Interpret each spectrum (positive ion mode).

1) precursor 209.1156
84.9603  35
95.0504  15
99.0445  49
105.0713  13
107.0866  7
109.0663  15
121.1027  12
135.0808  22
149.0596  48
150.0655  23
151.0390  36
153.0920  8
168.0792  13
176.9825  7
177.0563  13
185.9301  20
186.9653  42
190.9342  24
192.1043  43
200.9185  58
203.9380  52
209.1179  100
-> No confident match or formula. Eluted at 1.8 min.

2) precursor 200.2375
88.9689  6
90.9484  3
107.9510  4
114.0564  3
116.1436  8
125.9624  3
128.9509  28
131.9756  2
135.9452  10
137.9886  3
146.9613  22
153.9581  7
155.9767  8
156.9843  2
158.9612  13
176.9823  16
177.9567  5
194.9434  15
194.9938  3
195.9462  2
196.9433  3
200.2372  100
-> Reads as inorganic or metal-containing ion. Eluted at 1.8 min.

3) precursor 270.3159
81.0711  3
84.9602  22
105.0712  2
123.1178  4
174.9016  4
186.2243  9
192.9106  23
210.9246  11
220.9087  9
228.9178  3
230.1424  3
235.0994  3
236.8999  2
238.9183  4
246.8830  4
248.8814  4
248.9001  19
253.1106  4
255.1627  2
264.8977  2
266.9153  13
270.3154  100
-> Tentative composition C18H40N+. A better scan would help confirm this. Eluted at 1.9 min.

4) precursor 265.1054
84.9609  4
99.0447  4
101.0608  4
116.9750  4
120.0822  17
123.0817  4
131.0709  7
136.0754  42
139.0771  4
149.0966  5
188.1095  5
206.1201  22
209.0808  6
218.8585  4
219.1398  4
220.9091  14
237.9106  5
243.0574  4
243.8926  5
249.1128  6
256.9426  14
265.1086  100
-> By mass alone: 123.0817 C8H11O+, 120.0822 C8H10N+, 101.0608 C5H9O2+. Possible markers: 120.0822 (phenylalanine immonium). Eluted at 1.9 min.

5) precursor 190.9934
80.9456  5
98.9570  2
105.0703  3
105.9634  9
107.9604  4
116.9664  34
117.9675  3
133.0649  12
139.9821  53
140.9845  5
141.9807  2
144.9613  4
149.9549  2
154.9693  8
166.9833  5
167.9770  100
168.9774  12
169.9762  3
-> Reads as inorganic or metal-containing ion. Eluted at 1.9 min.

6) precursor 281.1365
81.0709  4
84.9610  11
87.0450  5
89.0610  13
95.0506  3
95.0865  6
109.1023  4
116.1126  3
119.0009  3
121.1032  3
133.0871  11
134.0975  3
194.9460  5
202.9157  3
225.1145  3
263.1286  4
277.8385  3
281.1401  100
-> By mass alone: 134.0975 C9H12N+, 133.0871 C6H13O3+, 109.1023 C8H13+, 95.0865 C7H11+, 89.0610 C4H9O2+, 87.0450 C4H7O2+, 81.0709 C6H9+. Possible markers: 133.0871 (polyethylene glycol unit), 89.0610 (polyethylene glycol unit). Eluted at 1.8 min.

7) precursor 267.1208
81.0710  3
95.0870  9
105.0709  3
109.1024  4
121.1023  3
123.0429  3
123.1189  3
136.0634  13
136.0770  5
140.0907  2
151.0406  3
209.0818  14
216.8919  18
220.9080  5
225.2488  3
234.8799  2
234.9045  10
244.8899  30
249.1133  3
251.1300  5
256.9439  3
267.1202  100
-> The ion is C12H20NaO5+. This ion alone may not settle the call. Eluted at 1.8 min.

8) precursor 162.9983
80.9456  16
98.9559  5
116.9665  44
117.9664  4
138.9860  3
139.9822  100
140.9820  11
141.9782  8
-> Reads as inorganic or metal-containing ion. Eluted at 1.8 min.

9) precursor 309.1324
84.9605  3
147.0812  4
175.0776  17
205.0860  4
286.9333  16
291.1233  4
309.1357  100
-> Tentative composition C16H21O6+. The call may need more than this one scan. Eluted at 1.8 min.

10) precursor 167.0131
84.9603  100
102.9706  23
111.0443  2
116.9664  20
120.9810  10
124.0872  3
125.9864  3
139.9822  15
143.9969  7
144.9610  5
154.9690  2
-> Reads as inorganic or metal-containing ion. Eluted at 1.9 min.

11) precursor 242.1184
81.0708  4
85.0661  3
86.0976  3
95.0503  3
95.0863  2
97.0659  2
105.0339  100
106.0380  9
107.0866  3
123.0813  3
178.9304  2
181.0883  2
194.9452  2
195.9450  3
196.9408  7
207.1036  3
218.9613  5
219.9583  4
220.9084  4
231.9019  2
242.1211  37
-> Candidate ion formulas, none certain: C15H16NO2+ 0.88. Eluted at 1.9 min.

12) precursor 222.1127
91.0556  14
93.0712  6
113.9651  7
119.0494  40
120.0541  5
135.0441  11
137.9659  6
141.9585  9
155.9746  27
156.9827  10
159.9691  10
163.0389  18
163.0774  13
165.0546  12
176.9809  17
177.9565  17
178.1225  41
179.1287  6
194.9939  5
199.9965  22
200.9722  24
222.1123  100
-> The ion is C12H16NO3+. Eluted at 1.9 min.

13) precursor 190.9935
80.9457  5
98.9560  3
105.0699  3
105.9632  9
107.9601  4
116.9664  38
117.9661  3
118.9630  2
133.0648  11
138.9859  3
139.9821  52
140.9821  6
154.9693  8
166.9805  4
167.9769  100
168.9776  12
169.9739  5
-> Reads as inorganic or metal-containing ion. Eluted at 1.8 min.

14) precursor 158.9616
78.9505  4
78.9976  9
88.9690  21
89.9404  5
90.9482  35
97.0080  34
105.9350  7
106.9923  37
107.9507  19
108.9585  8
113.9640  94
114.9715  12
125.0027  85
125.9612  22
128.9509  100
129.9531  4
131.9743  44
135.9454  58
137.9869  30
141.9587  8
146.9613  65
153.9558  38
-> Reads as inorganic or metal-containing ion. Eluted at 1.9 min.

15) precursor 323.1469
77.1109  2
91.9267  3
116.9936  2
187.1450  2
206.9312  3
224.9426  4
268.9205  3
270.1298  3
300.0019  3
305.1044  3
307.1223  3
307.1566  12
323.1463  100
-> Tentative composition C15H24NaO6+. This ion alone may not settle the call. Eluted at 1.9 min.

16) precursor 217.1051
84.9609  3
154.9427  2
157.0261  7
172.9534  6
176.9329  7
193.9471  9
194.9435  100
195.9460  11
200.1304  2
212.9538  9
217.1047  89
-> Reads as inorganic or metal-containing ion. Eluted at 1.8 min.

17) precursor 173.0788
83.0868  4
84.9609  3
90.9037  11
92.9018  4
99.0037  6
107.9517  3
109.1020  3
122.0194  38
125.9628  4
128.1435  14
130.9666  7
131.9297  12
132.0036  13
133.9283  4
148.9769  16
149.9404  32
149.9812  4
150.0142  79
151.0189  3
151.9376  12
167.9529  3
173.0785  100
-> Tentative composition C6H14NaO4+. The call may need more than this one scan. Much of the strong signal is not assigned to this ion. Eluted at 1.9 min.

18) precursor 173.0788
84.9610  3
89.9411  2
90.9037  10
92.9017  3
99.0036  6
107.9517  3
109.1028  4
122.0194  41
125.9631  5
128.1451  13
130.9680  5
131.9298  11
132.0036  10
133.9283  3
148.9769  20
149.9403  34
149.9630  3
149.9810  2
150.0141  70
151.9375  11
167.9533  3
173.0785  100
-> Tentative composition C6H14NaO4+. The call may need more than this one scan. Much of the strong signal is not assigned to this ion. Eluted at 1.8 min.

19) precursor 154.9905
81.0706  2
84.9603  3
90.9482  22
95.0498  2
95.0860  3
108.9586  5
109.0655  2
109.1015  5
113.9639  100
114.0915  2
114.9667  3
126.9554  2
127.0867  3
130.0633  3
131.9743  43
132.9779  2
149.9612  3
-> Reads as iron adduct ion (FeC4H7N2O+). Eluted at 1.9 min.

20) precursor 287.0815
81.0712  8 C6H9+
90.9771  29
97.0053  15 CH6O3P+ (C8H15O3P lost)
99.0817  9 C6H11O+ (C3H10O5P2 lost)
111.0216  2
111.1181  2
124.0879  3
135.0213  3
165.1157  2
166.0993  7
177.0675  100 C7H14O3P+ (piece *CC1(CC)COP(C)(=O)OC1)
178.0730  7
208.8850  3
220.9373  7
226.8958  3
237.9122  3
263.9091  3
281.9030  3
287.0810  32 precursor
-> Likely CCC1(COP(C)(=O)OC)COP(C)(=O)OC1 (C9H20O6P2, [M+H]+). Eluted at 1.8 min.
Chance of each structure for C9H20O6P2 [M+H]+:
- CCC1(COP(C)(=O)OC)COP(C)(=O)OC1, p=0.74
- none of these, p=0.26

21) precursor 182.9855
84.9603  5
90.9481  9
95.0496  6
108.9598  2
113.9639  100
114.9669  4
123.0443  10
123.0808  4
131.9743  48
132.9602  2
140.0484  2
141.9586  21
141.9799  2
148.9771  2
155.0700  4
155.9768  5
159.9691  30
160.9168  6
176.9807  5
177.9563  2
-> Reads as inorganic or metal-containing ion. Eluted at 1.9 min.

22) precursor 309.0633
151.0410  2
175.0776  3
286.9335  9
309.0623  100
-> The ion is C9H20NaO6P2+. This ion alone may not settle the call. Eluted at 1.8 min.

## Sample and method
Source given for the study: Homo sapiens
Instrument: Q Exactive
Preparation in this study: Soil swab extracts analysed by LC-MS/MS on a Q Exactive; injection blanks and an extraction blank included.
Sample metadata: material: soil beneath corpse left hip; time: 4 days since placement; setting: pine forest; treatment: corpse decomposition; health: pre rupture
Study: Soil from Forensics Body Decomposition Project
Keywords: Corpse, Swab, Decomposition
